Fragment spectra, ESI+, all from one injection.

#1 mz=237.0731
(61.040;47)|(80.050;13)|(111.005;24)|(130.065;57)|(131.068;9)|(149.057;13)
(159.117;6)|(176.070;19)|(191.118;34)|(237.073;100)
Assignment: Ion formula probably C10H14NaO5+. tR 152 s.

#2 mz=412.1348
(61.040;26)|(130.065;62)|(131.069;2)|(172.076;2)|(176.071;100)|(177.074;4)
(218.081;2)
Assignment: By mass alone: 130.065 C9H8N+. Often a marker: 130.065 (indole methylene); isomers are possible. Ranked ion formulas (unconfirmed): C17H22N3O9+ (score 0.88, explains 94%). The first would be C17H21N3O9 as [M+H]+. tR 152 s.

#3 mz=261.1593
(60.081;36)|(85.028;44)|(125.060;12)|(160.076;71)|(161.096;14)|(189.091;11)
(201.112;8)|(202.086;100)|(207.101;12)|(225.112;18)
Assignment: Precursor loses C3H9N to 202.086. Likely COC(=O)C(Cc1c[nH]c2ccccc12)[N+](C)(C)C (C15H21N2O2, [M]+). tR 152 s.
Chance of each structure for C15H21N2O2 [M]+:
COC(=O)C(Cc1c[nH]c2ccccc12)[N+](C)(C)C, p=0.72
none of these, p=0.28

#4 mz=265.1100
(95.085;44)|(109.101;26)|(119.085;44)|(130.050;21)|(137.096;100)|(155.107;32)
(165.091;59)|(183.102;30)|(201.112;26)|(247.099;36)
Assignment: Precursor loses H2O to 247.099. By mass alone: 155.107 C9H15O2+, 137.096 C9H13O+, 119.085 C9H11+, 109.101 C8H13+, 95.085 C7H11+. Ranked ion formulas (unconfirmed): C11H21O5S+ (score 0.78, explains 90%); C14H18ClN2O+ (score 0.22, explains 72%). The first would be C11H20O5S as [M+H]+. tR 154 s.

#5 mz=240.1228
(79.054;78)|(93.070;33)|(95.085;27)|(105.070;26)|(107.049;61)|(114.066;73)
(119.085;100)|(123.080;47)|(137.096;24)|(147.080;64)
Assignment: A weak lead: FA 10:3;O amide of glycine, C12H17NO4, [M+H]+. tR 154 s.

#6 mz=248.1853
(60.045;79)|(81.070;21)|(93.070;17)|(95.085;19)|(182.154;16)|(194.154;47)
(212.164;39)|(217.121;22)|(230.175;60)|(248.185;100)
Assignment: Precursor loses H2O to 230.175, 2 H2O to 212.164, 3 H2O to 194.154. A weak lead: SPB 12:1;O4, C12H25NO4, [M+H]+. tR 154 s.

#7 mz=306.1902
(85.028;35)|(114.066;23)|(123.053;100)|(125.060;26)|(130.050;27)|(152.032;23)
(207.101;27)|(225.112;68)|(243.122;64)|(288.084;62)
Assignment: Ion formula probably C14H28NO6+. This ion alone may not settle the call. tR 154 s.

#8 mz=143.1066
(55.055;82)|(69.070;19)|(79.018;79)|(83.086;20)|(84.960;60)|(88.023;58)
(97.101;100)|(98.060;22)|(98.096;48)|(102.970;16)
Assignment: Precursor loses CH2O2 to 97.101, C2H4O2 to 83.086. Ion formula C8H15O2+; adduct and structure open. Possibly formed in the source. tR 155 s.

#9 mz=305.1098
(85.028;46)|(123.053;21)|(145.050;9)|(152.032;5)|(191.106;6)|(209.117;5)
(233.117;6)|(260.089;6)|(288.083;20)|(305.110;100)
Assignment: Precursor loses NH3 to 288.083, CH3NO to 260.089. Likely formula C13H18N2O5 ([M+Na]+, ion C13H18N2NaO5+). Class: Carboxylic acids and derivatives. tR 155 s.

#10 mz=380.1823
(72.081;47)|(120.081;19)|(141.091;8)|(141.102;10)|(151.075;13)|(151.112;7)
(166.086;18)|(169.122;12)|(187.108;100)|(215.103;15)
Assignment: [M+H]+ of C18H25N3O6; a weak lead is Asp-Val-Phe, CC(C)C(NC(=O)C(N)CC(=O)O)C(=O)NC(Cc1ccccc1)C(=O)O or something close to it. tR 156 s.
Chance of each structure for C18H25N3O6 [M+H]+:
Asp-Val-Phe, CC(C)C(NC(=O)C(N)CC(=O)O)C(=O)NC(Cc1ccccc1)C(=O)O, p=0.29
none of these, p=0.71

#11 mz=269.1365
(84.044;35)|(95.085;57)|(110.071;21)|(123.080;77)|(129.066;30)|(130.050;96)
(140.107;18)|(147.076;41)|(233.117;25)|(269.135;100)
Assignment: By mass alone: 147.076 C5H11N2O3+, 140.107 C8H14NO+, 123.080 C8H11O+, 110.071 C5H8N3+, 95.085 C7H11+, 84.044 C4H6NO+. Often a marker: 110.071 (histidine immonium), 84.044 (glutamate or glutamine fragment); isomers are possible. tR 156 s.

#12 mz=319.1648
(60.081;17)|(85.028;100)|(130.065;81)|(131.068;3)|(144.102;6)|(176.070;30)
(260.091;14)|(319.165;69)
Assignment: Precursor loses C3H9N to 260.091. Likely C[N+](C)(C)CC(CC(=O)[O-])OC(=O)Cc1c[nH]c2ccccc12 (C17H22N2O4, [M+H]+). tR 157 s.
Chance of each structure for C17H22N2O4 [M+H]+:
C[N+](C)(C)CC(CC(=O)[O-])OC(=O)Cc1c[nH]c2ccccc12, p=0.72
none of these, p=0.28

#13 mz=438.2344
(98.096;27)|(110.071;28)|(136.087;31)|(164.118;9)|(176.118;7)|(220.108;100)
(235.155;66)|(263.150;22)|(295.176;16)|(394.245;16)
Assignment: Precursor loses CO2 to 394.245, C8H13NO5 to 235.155. By mass alone: 164.118 C9H14N3+, 136.087 C7H10N3+, 110.071 C5H8N3+, 98.096 C6H12N+. Often a marker: 110.071 (histidine immonium); isomers are possible. Ranked ion formulas (unconfirmed): C20H32N5O6+ (score 0.21, explains 97%). tR 157 s.

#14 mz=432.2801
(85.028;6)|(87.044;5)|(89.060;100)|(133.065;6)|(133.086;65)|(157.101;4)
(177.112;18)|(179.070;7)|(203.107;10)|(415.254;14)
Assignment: Precursor loses NH3 to 415.254. Likely Nonaethylene glycol, OCCOCCOCCOCCOCCOCCOCCOCCOCCO (C18H38O10, [M+NH4]+). Class: Organooxygen compounds. tR 157 s.
Chance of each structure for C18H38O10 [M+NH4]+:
Nonaethylene glycol, OCCOCCOCCOCCOCCOCCOCCOCCOCCO, p=0.86
none of these, p=0.14

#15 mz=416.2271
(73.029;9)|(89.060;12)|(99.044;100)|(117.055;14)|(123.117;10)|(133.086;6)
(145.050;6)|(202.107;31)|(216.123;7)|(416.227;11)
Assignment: Ion formula probably C20H34NO8+. tR 157 s.

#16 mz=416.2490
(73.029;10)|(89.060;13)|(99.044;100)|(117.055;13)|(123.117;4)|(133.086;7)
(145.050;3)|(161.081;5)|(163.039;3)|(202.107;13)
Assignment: Likely formula C17H34O10 ([M+NH4]+, ion C17H38NO10+). tR 159 s.
Chance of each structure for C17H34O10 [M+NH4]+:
O=C(O)CCOCCOCCOCCOCCOCCOCCOCCO, p=0.26
O=C(CCOCCOCCOCCOCCOCCOCCO)OCCO (in silico), p=0.05
O=C(CCOCCOCCOCCOCCO)OCCOCCOCCO (in silico), p=0.03
none of these, p=0.66

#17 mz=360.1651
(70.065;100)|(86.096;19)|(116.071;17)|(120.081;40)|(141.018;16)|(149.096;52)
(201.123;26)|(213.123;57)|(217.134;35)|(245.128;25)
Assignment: Ion formula probably C16H26NO8+. tR 159 s.

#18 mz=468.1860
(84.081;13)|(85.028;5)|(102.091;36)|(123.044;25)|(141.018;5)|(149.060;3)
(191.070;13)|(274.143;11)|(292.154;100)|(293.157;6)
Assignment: Precursor loses C6H8O6 to 292.154. Ion formula probably C22H30NO10+. tR 159 s.

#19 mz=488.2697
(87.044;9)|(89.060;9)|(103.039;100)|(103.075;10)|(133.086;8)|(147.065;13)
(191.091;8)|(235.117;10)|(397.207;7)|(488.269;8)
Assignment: Likely formula C20H38O12 ([M+NH4]+, ion C20H42NO12+). tR 160 s.
Chance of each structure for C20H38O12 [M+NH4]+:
CCOC(=O)COCCOCCOCCOCCOCCOCCOCCOCC(=O)O (in silico), p=0.15
COC(=O)CCOCCOCCOCCOCCOCCOCCOCCOCC(=O)O, p=0.13
COC(=O)COCCOCCOCCOCCOCCOCCOCCOCC(=O)OC, p=0.04
CC(=O)OCCOCCOCCOCCOCCOCCOCCOCCOCC(=O)O, p=0.03
none of these, p=0.65

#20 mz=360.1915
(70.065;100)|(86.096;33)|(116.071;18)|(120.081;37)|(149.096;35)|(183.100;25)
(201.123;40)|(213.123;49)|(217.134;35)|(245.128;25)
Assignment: Likely Phe-Pro-Pro, NC(Cc1ccccc1)C(=O)N1CCCC1C(=O)N1CCCC1C(=O)O or a close isomer (C19H25N3O4, [M+H]+). tR 160 s.
Chance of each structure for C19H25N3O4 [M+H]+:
Phe-Pro-Pro, NC(Cc1ccccc1)C(=O)N1CCCC1C(=O)N1CCCC1C(=O)O, p=0.75
none of these, p=0.25

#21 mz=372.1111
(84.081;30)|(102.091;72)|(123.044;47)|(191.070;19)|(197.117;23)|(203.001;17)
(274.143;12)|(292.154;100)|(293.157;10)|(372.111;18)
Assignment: Precursor loses SO3 to 292.154. Likely formula C16H21NO7S ([M+H]+, ion C16H22NO7S+). tR 162 s.
Chance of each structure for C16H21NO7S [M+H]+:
O=C(CCC=Cc1ccc(O)c(OS(=O)(=O)O)c1)N1CCC(O)CC1, p=0.40
none of these, p=0.60

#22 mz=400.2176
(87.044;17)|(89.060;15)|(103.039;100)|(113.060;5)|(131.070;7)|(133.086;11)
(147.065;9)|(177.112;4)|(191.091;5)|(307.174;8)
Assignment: Ion formula probably C16H34NO10+. tR 163 s.

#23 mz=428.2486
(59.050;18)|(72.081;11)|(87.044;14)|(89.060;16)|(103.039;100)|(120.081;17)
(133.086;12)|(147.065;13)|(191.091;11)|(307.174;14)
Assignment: Likely formula C18H34O10 ([M+NH4]+, ion C18H38NO10+). tR 163 s.
Chance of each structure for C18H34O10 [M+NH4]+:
CCOC(=O)COCCOCCOCCOCCOCCOCC(=O)OCC, p=0.13
C=COCCOCCOCCOCCOCCOCCOCCOCC(=O)O, p=0.08
none of these, p=0.79

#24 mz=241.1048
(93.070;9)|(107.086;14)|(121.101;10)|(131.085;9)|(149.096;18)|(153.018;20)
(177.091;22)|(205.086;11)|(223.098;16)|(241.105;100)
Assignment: Ion formula C10H18NaO5+; adduct and structure open. This ion alone may not settle the call. tR 163 s.

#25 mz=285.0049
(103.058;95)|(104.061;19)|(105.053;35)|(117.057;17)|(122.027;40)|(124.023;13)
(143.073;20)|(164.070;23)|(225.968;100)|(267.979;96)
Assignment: Precursor loses NH3 to 267.979. tR 163 s.

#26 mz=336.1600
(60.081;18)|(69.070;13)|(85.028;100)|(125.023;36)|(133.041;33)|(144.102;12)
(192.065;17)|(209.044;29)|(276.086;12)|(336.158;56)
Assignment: By mass alone: 144.102 C7H14NO2+, 125.023 C6H5O3+, 85.028 C4H5O2+, 69.070 C5H9+, 60.081 C3H10N+. Often a marker: 85.028 (the acylcarnitine marker); isomers are possible. tR 164 s.

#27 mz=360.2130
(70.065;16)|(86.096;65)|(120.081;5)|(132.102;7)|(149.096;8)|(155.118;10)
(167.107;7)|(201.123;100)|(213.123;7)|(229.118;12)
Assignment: [M+H]+ of C16H29N3O6; a weak lead is Asp-Ile-Ile, CCC(C)C(NC(=O)C(NC(=O)C(N)CC(=O)O)C(C)CC)C(=O)O or something close to it. tR 166 s.

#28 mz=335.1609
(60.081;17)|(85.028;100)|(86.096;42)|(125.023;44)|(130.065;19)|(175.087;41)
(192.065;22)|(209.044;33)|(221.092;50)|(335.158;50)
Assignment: Likely calcium adduct ion: CaC11H27N4O5+. tR 166 s.

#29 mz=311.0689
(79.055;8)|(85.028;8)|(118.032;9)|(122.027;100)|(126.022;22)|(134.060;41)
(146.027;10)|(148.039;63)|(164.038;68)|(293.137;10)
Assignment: Likely formula C13H14N2O5S ([M+H]+, ion C13H15N2O5S+). A better scan would help confirm this. tR 166 s.

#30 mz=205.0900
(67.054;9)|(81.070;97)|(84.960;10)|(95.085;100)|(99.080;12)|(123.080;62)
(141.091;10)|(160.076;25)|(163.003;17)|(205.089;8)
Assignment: Ion formula probably C9H17O3S+. tR 166 s.

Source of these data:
Sample origin: Homo sapiens
Mass spectrometer: Q Exactive
Preparation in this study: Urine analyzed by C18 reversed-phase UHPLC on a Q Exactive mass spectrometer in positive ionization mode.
Material: urine
Clinical group: healthy
Method: C18 RP-UHPLC positive mode, Q Exactive
Title: SEED Grants - - Urine
